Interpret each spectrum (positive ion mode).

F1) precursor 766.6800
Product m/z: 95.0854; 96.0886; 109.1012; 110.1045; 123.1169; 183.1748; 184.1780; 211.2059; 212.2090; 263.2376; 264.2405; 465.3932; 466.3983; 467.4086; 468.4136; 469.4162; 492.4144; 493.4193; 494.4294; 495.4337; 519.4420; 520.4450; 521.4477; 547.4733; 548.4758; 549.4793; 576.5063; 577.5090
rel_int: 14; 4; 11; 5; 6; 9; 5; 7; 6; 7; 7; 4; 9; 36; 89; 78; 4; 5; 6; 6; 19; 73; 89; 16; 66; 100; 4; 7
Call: Ion formula C47H90NO6+; adduct and structure open. What was isolated is the M+2 isotope of that ion. Elutes at 26.1 min.

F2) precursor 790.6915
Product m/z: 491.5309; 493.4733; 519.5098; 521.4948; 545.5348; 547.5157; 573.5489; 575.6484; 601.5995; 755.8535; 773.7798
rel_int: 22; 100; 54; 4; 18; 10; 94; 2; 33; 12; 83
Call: Ion formula C49H92NO6+; adduct and structure open. This scan alone may not settle the call. Elutes at 26.1 min.

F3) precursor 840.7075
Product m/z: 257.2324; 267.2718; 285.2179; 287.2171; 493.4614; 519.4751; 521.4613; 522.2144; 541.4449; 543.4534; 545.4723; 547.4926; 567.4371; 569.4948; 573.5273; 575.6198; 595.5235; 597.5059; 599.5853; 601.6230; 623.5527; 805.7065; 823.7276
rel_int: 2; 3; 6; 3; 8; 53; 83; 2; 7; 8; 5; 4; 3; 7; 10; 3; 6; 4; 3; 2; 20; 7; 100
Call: Tentative composition C53H94NO6+. Elutes at 26.2 min.

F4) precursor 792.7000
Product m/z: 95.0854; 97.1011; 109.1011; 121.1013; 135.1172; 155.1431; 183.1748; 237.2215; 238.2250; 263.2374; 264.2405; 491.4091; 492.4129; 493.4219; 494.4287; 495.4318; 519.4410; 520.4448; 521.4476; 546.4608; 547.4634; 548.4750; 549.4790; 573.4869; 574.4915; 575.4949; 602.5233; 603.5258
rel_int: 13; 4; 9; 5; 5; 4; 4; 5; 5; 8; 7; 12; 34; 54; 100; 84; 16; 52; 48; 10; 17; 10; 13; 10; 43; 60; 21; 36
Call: Low-mass fragments fit 121.1013 C9H13+, 109.1011 C8H13+, 95.0854 C7H11+. Elutes at 26.2 min.

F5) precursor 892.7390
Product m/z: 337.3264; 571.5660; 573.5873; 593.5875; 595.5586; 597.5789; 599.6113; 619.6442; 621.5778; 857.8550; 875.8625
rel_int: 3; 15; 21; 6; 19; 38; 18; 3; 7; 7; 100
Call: Tentative composition C57H98NO6+. Elutes at 26.2 min.

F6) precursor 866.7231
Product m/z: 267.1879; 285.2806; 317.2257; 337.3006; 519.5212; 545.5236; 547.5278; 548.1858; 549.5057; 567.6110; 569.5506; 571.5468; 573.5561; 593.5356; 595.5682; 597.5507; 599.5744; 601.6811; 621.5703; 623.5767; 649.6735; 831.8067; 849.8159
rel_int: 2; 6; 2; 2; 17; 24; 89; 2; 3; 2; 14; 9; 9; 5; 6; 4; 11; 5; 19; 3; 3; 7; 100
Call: Ion formula C55H96NO6+; adduct and structure open. This scan alone may not settle the call. Elutes at 26.2 min.

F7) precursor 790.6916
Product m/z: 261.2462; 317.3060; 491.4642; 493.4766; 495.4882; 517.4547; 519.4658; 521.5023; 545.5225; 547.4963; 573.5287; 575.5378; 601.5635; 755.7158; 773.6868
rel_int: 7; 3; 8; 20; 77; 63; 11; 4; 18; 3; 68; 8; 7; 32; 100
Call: Ion formula C49H92NO6+; adduct and structure open. This scan alone may not settle the call. Elutes at 26.3 min.

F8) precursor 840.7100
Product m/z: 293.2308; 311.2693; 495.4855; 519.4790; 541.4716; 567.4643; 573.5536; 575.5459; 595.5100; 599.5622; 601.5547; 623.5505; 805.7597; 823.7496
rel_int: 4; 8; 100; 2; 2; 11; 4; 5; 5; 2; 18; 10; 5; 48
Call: Ion formula C53H94NO6+; adduct and structure open. This scan alone may not settle the call. Elutes at 26.3 min.

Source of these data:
Species: Homo sapiens
Acquired on: LTQ Velos ETD
Study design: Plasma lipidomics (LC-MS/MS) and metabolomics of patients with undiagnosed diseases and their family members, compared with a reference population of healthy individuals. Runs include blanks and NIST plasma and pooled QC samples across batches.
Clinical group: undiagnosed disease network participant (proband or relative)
Material: blood plasma
Method: LC-MS/MS lipidomics, positive mode
Dataset: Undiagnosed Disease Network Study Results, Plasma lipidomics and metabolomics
